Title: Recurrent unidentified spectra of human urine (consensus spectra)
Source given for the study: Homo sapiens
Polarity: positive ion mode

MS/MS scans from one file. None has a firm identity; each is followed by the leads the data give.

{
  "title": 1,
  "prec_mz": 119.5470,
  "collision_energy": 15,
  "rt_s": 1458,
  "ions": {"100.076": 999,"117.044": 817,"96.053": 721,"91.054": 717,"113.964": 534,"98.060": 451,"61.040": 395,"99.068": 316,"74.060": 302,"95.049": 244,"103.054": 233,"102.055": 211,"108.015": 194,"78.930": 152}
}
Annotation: Not annotated.

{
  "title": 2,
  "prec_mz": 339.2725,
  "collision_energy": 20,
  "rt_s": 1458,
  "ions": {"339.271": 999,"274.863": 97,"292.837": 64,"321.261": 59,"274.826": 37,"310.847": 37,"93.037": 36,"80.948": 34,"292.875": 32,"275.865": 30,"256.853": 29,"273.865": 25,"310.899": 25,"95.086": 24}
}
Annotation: By mass alone: 95.086 C7H11+.

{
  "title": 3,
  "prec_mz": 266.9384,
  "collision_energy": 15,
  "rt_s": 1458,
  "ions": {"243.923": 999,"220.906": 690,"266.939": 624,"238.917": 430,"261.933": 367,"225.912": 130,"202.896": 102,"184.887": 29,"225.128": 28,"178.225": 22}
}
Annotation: Likely inorganic or metal-containing ion.

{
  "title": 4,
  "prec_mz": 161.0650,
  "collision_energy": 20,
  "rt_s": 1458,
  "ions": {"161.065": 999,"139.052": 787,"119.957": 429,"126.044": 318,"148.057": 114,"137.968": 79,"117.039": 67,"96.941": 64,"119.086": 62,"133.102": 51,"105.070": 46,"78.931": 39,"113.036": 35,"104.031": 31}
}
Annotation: Not annotated.

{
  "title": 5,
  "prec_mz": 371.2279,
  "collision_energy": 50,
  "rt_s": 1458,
  "ions": {"89.060": [999, "C4H9O2+"],"221.057": 280,"184.889": 169,"80.948": 166,"90.977": 150,"228.998": 122,"133.086": [110, "C6H13O3+"],"173.078": 100,"82.945": 98,"87.044": [62, "C4H7O2+"],"279.139": 59,"215.272": 59,"164.898": 57,"158.928": 56}
}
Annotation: [M+H]+ of C16H34O9; best candidate, uncertain: Octaethylene glycol, OCCOCCOCCOCCOCCOCCOCCOCCO.
Possible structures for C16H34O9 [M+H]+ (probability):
  Octaethylene glycol, OCCOCCOCCOCCOCCOCCOCCOCCO, p=0.68
  something else, p=0.32

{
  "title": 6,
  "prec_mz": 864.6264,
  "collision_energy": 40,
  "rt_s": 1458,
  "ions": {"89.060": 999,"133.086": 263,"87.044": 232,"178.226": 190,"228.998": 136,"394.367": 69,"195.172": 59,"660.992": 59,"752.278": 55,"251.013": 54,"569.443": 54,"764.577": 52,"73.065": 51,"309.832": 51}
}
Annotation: By mass alone: 133.086 C6H13O3+, 89.060 C4H9O2+, 87.044 C4H7O2+, 73.065 C4H9O+.

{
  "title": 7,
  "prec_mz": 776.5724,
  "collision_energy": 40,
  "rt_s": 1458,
  "ions": {"89.060": [999, "C4H9O2+"],"133.086": [297, "C6H13O3+"],"87.044": [142, "C4H7O2+"],"228.998": [128, "C8H5O8+"],"178.226": 78,"130.086": 64,"642.483": 45,"673.473": [44, "C33H69O13+"],"560.543": 41,"567.299": 41,"561.862": 40,"487.425": 38,"595.418": 37,"230.994": 36}
}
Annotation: Ion formula probably C38H82NO14+.
Possible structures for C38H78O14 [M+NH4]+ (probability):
  CCCCCCCCCCCCOCCOCCOCCOCCOCCOCCOCCOCCOCCOCCOCCOCCOCCO, p=0.46
  something else, p=0.54

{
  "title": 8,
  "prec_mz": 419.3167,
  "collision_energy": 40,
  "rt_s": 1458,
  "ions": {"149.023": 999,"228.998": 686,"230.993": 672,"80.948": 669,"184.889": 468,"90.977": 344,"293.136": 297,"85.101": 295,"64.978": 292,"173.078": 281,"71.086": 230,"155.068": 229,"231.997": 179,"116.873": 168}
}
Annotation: By mass alone: 85.101 C6H13+, 71.086 C5H11+.

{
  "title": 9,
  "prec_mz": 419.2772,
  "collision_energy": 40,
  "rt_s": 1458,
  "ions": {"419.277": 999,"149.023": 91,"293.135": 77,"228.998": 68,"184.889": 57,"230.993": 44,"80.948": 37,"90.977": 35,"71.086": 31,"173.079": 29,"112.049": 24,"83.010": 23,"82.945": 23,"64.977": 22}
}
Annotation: C23H40NaO5+; most likely C23H40O5 as [M+Na]+. No structure assigned.

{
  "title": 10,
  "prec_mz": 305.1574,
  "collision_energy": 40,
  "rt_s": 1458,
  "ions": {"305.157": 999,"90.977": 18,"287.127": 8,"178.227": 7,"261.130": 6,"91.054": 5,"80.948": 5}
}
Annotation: Ion formula probably C12H26NaO7+.

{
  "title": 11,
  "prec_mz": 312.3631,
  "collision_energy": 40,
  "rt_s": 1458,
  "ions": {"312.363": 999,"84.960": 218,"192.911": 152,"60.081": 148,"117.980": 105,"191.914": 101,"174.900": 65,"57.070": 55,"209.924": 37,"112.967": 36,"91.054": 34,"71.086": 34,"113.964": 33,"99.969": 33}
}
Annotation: By mass alone: 91.054 C7H7+, 71.086 C5H11+, 60.081 C3H10N+, 57.070 C4H9+.

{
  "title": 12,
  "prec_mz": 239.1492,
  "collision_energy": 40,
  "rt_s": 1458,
  "ions": {"89.060": [999, "C4H9O2+"],"175.004": 62,"98.060": 62,"170.010": 56,"130.086": 55,"90.977": 53,"155.014": 49,"198.020": 44,"195.042": 36,"211.036": 36,"188.021": 34,"178.227": 30,"100.076": 29,"210.922": 27}
}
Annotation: Tentatively pentaethylene glycol, OCCOCCOCCOCCOCCO or a related isomer (C10H22O6, [M+H]+). Likely class: Organooxygen compounds.
Possible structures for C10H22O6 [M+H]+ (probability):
  pentaethylene glycol, OCCOCCOCCOCCOCCO, p=0.43
  something else, p=0.57

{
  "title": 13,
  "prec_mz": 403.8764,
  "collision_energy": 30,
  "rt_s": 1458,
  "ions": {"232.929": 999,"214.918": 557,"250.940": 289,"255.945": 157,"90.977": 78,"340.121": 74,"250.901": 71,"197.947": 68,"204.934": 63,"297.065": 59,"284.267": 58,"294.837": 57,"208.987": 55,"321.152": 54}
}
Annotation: Likely inorganic or metal-containing ion.

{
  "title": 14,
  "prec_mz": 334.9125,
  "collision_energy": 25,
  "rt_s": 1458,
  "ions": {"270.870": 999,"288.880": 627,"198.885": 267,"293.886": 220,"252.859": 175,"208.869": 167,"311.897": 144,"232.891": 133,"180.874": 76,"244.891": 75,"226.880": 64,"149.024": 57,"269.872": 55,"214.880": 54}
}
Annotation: Likely inorganic or metal-containing ion.

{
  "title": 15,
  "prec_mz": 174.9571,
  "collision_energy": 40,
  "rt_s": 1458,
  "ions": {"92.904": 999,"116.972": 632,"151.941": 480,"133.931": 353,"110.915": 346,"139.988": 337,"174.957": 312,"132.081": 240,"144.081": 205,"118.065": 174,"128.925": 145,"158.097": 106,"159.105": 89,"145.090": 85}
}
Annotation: No confident match or formula.

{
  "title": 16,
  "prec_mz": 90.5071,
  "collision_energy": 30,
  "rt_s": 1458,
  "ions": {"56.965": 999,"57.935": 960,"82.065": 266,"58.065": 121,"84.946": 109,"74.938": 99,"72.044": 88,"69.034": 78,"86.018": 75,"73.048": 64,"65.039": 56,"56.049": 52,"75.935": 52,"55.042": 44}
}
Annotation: No confident match or formula.

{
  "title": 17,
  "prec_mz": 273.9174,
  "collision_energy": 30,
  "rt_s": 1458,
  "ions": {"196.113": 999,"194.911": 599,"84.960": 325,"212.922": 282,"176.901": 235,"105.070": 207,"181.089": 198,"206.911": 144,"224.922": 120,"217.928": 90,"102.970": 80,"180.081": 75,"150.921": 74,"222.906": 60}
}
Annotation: Likely inorganic or metal-containing ion.

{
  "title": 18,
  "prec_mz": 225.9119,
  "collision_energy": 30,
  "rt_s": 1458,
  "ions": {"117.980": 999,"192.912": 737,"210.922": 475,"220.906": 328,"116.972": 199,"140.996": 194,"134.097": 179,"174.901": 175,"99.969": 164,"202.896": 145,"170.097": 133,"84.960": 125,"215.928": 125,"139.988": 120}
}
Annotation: Likely inorganic or metal-containing ion.

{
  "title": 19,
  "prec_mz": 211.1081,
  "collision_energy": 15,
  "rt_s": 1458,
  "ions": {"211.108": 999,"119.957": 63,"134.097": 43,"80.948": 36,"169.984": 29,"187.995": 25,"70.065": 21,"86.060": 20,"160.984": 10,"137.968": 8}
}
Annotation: Ion formula probably C10H15N2O3+. This spectrum alone may not be enough to confirm it.

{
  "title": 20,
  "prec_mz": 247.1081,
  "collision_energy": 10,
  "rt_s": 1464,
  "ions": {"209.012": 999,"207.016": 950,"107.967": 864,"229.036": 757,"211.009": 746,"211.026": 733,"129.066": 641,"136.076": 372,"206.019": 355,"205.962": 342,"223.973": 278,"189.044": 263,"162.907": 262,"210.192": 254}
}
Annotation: By mass alone: 136.076 C8H10NO+, 129.066 C5H9N2O2+.

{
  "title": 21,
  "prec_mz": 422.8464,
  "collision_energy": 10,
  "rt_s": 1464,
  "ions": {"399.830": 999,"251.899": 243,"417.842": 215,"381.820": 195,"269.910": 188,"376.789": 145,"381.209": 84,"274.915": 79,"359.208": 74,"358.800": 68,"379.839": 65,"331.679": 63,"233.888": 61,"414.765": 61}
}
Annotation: Likely inorganic or metal-containing ion.

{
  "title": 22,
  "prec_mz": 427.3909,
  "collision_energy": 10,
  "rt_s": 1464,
  "ions": {"427.390": [999, "precursor"],"324.327": [712, "C21H42NO+"],"288.922": 129,"386.759": 90,"178.215": 68,"386.785": 66,"269.211": [61, "C16H29O3+"],"278.894": 60,"403.923": 57,"403.770": 53,"404.769": 51,"83.049": [50, "C5H7O+"],"187.050": 48,"306.212": 46}
}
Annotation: Ion formula probably C25H51N2O3+. A better scan would help confirm this.
Possible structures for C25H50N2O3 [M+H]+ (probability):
  carboxymethyl-dimethyl-[3-(octadecanoylamino)propyl]azanium, CCCCCCCCCCCCCCCCCC(=O)NCCC[N+](C)(C)CC(=O)[O-], p=0.24
  CC(C)CCCCCCCCCCCCCCC(=O)NCCC[N+](C)(C)CC(=O)[O-], p=0.04
  something else, p=0.72

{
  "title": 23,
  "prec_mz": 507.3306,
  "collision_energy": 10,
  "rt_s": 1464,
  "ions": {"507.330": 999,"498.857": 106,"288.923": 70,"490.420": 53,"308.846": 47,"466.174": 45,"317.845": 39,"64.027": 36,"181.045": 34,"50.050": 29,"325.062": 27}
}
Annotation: Ion formula probably C27H48NaO7+. This ion alone may not settle the call.

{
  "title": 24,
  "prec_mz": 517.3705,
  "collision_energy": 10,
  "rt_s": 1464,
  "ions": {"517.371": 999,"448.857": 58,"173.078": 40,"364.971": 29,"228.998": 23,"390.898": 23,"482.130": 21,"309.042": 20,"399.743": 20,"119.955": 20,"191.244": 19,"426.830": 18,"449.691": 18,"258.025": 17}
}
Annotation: Composition C26H54NaO8+; not identified further. This ion alone may not settle the call.

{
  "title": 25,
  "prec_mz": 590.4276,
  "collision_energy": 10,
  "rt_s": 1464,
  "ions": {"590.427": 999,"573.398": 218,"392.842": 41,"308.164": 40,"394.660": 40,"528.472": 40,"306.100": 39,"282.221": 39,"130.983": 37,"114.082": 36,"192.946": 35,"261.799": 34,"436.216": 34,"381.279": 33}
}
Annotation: Unknown.

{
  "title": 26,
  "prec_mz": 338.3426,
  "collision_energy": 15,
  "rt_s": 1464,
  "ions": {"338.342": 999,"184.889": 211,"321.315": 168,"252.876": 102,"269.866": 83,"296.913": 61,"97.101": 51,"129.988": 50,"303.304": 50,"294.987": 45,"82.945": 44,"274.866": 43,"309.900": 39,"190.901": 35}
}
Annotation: Neutral losses: NH3 to 321.315. By mass alone: 97.101 C7H13+.

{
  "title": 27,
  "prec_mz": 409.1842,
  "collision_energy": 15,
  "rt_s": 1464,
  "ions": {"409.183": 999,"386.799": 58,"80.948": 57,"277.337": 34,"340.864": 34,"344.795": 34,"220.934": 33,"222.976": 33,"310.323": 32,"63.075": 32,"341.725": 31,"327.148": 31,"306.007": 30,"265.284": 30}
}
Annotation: Composition C16H34KO9+; not identified further. This ion alone may not settle the call.

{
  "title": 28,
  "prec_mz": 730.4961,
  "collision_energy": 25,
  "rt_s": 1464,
  "ions": {"87.044": [999, "C4H7O2+"],"59.049": [220, "C3H7O+"],"115.075": [60, "C6H11O2+"],"57.034": [44, "C3H5O+"],"117.091": [44, "C6H13O2+"],"447.301": 31,"157.907": 30,"147.868": 30,"395.688": 29,"132.093": 29,"79.075": 29,"632.299": 29,"547.583": 27}
}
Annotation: Ion formula probably C35H72NO14+.

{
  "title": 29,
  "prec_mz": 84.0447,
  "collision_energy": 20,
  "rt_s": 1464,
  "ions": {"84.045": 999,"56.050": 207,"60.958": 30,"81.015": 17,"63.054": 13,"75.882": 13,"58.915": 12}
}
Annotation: Formula candidates: C4H6NO+, score 0.11. Neutral losses: CO to 56.050. By mass alone: 56.050 C3H6N+.
